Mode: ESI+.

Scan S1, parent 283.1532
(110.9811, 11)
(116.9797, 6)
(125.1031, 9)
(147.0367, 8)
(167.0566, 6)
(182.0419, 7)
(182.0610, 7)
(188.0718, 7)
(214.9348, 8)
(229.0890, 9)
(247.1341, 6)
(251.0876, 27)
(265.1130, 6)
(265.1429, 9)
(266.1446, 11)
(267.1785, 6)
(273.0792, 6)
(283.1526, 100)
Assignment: Composition C15H23O5+; not identified further. A better scan would help confirm this. It comes off at 2.3 min.

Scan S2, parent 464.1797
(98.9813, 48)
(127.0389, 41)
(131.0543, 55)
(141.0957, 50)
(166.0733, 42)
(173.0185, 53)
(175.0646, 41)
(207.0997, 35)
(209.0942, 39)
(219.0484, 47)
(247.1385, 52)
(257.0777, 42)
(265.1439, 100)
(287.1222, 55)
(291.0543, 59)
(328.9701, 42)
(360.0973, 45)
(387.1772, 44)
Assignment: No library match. Formula: undetermined. By mass alone: 127.0389 C6H7O3+. It comes off at 2.4 min.

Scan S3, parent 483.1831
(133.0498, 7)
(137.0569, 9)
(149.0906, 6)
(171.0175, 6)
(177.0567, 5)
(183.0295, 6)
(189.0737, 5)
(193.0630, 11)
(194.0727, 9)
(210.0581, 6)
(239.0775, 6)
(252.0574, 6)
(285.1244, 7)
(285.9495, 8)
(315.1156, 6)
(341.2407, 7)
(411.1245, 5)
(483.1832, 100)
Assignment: Composition C21H32NaO11+; not identified further. This ion alone may not settle the call. It comes off at 2.4 min.

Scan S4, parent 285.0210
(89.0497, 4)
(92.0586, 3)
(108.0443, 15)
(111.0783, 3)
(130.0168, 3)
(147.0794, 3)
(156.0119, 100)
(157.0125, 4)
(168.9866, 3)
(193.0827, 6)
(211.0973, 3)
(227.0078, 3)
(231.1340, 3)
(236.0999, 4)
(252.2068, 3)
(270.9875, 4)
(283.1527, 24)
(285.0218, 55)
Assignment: Likely Sulfachloropyridazine, Nc1ccc(S(=O)(=O)Nc2ccc(Cl)nn2)cc1 (C10H9ClN4O2S, [M+H]+). Likely class: Benzene and substituted derivatives. It comes off at 2.4 min.
Chance of each structure for C10H9ClN4O2S [M+H]+: Sulfachloropyridazine, Nc1ccc(S(=O)(=O)Nc2ccc(Cl)nn2)cc1: 74%; Sulfaclozine, Nc1ccc(S(=O)(=O)Nc2cncc(Cl)n2)cc1: 15%; not listed: 11%
Peak formulas, by exact mass: 108.0443 C6H6NO+ (C4H4ClN3OS lost); 156.0119 C6H6NO2S+ (*S(=O)(=O)c1ccc(N)cc1); 285.0218 C10H10ClN4O2S+ precursor

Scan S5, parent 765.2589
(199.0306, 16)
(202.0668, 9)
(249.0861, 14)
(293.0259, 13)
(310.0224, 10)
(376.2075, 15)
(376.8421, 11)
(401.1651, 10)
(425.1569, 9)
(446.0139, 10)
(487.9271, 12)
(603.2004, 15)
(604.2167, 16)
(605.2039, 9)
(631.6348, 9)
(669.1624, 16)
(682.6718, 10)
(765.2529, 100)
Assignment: Composition C34H46NaO18+; not identified further. A better scan would help confirm this. It comes off at 2.5 min.

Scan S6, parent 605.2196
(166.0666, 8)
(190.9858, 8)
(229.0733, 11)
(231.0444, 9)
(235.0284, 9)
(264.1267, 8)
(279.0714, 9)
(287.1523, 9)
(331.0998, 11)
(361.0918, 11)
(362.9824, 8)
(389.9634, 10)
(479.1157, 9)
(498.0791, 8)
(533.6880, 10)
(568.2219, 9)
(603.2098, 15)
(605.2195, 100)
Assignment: Ion formula probably C28H38NaO13+. A better scan would help confirm this. It comes off at 2.6 min.

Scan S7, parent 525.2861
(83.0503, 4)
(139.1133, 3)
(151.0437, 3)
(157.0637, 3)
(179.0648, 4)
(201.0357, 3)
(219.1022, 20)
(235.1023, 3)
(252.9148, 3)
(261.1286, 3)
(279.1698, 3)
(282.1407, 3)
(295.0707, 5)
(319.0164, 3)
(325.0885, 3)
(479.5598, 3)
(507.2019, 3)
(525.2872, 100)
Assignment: Ion formula probably C22H46NaO12+. This ion alone may not settle the call. It comes off at 2.6 min.

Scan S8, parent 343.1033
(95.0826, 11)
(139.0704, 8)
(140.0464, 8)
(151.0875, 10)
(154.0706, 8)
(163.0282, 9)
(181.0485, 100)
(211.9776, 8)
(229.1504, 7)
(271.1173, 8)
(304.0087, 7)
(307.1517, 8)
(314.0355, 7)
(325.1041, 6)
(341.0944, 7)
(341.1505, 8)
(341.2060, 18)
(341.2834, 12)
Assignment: Likely formula C15H18O9 ([M+H]+, ion C15H19O9+). A better scan would help confirm this. It comes off at 2.6 min.
Peak formulas, by exact mass: 181.0485 C9H9O4+ (C6H10O5 lost); 271.1173 C13H19O6+ (C2O3 lost)

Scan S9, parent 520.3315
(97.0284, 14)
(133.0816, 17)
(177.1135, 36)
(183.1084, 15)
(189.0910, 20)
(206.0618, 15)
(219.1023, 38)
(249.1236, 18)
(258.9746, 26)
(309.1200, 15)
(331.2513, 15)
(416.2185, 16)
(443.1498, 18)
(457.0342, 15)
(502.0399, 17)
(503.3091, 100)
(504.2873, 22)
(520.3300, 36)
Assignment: Composition C22H50NO12+; not identified further. A better scan would help confirm this. It comes off at 2.6 min.

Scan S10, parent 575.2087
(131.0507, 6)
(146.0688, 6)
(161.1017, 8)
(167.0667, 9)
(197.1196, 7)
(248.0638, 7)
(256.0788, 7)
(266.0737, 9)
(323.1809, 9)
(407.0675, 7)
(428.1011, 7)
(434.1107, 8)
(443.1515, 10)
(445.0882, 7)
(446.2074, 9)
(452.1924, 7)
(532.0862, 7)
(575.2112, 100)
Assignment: Ion formula probably C27H36NaO12+. A better scan would help confirm this. It comes off at 2.7 min.

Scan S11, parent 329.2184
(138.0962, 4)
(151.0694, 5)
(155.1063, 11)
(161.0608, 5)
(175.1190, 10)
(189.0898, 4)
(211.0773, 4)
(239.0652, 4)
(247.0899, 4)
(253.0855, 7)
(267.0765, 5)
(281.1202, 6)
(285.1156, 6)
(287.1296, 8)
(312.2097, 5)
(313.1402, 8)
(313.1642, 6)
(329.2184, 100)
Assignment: Composition C15H29N4O4+; not identified further. A better scan would help confirm this. It comes off at 2.7 min.

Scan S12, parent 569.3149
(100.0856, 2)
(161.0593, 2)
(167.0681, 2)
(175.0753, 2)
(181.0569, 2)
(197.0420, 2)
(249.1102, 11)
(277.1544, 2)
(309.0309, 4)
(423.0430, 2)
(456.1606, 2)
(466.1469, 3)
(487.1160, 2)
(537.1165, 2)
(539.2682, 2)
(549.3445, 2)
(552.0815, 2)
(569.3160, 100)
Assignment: Ion formula probably C24H50NaO13+. This ion alone may not settle the call. It comes off at 2.7 min.

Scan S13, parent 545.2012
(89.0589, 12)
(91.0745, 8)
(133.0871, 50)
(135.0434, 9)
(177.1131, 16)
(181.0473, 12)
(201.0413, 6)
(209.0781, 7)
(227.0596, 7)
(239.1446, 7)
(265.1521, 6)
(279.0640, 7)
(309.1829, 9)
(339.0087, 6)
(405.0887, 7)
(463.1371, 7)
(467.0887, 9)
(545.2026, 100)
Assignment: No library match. Formula: undetermined. By mass alone: 91.0745 C4H11O2+, 89.0589 C4H9O2+. It comes off at 2.7 min.

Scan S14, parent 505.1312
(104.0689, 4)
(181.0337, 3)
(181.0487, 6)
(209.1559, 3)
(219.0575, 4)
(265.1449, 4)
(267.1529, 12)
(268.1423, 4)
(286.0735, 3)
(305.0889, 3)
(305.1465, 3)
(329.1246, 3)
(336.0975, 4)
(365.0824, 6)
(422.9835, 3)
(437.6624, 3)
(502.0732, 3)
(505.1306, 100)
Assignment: Ion formula probably C22H26NaO12+. A better scan would help confirm this. It comes off at 2.7 min.

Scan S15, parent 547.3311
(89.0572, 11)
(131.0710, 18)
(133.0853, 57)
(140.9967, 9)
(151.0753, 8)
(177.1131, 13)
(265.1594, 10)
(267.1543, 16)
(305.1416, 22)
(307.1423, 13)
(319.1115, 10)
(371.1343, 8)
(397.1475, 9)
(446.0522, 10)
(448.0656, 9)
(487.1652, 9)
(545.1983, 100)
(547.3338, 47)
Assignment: Composition C24H51O13+; not identified further. A better scan would help confirm this. It comes off at 2.7 min.

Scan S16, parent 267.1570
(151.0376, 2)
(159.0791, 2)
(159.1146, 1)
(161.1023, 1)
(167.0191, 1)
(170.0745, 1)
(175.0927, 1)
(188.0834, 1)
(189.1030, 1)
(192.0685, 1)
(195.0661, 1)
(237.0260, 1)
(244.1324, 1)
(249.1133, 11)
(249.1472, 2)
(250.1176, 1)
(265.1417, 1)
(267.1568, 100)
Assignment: Ion formula probably C13H24NaO4+. A better scan would help confirm this. It comes off at 2.7 min.

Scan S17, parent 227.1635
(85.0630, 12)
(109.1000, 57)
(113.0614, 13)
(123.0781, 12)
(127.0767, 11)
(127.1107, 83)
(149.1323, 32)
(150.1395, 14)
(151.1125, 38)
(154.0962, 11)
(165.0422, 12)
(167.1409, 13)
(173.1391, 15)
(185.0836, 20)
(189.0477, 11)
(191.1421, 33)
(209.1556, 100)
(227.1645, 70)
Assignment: Ion formula probably C13H23O3+. It comes off at 2.8 min.

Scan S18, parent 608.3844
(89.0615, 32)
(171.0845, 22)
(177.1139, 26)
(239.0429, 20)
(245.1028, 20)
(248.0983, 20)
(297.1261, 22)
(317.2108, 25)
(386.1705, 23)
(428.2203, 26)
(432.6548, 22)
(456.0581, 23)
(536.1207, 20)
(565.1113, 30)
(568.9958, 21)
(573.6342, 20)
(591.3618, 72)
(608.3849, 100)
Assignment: Composition C26H58NO14+; not identified further. A better scan would help confirm this. Much of the strong signal is not assigned to this ion. It comes off at 2.8 min.

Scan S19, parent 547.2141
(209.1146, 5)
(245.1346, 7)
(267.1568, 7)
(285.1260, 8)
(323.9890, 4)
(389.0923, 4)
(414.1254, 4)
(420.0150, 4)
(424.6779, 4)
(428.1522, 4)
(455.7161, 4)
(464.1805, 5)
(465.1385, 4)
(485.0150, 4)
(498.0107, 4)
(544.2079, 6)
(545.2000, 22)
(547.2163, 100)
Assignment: Ion formula probably C26H36NaO11+. It comes off at 2.8 min.

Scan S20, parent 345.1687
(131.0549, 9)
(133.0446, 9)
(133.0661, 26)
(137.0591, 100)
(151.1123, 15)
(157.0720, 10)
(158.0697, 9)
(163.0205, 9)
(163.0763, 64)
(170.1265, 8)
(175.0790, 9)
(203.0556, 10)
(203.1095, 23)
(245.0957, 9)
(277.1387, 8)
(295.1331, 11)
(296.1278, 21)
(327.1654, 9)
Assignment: Composition C20H25O5+; not identified further. It comes off at 2.8 min.

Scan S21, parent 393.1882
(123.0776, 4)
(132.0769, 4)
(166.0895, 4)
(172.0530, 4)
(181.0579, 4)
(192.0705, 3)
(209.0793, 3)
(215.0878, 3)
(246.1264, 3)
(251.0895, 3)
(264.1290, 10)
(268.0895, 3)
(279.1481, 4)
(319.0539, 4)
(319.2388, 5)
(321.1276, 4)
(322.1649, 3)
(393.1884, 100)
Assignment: Composition C19H30NaO7+; not identified further. This ion alone may not settle the call. It comes off at 2.9 min.

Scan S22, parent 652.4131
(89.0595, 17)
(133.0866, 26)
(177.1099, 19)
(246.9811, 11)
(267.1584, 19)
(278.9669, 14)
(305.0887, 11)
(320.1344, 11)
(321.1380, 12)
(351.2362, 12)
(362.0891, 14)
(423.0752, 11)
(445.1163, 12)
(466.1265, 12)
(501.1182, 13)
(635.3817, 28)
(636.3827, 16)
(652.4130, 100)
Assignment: Composition C28H62NO15+; not identified further. A better scan would help confirm this. It comes off at 2.9 min.

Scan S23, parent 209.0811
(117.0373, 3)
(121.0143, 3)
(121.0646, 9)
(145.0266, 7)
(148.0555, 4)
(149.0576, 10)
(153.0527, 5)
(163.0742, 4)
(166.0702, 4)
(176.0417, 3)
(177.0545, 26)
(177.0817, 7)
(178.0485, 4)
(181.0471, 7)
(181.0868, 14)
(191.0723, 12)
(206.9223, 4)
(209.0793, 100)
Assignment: Composition C11H13O4+; not identified further. It comes off at 2.9 min.

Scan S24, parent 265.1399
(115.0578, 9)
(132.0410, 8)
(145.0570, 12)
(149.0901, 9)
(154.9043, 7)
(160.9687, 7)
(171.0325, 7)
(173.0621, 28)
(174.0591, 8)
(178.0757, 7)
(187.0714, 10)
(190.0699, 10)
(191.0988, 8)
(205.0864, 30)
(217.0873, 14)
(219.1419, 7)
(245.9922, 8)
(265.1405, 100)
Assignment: Ion formula probably C13H22NaO4+. A better scan would help confirm this. It comes off at 2.9 min.

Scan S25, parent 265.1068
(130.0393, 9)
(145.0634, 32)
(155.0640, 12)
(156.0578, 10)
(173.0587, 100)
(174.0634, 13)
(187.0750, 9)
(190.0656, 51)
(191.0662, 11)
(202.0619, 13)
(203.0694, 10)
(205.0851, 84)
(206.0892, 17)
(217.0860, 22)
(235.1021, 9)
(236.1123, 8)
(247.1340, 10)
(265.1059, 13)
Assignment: Composition C14H17O5+; not identified further. A better scan would help confirm this. It comes off at 2.9 min.
Peak formulas, by exact mass: 173.0587 C11H9O2+ (C3H8O3 lost); 187.0750 C12H11O2+ (C2H6O3 lost); 202.0619 C12H10O3+•; 203.0694 C12H11O3+ (C2H6O2 lost); 205.0851 C12H13O3+ (C2H4O2 lost); 217.0860 C13H13O3+ (CH4O2 lost); 265.1059 C14H17O5+ precursor
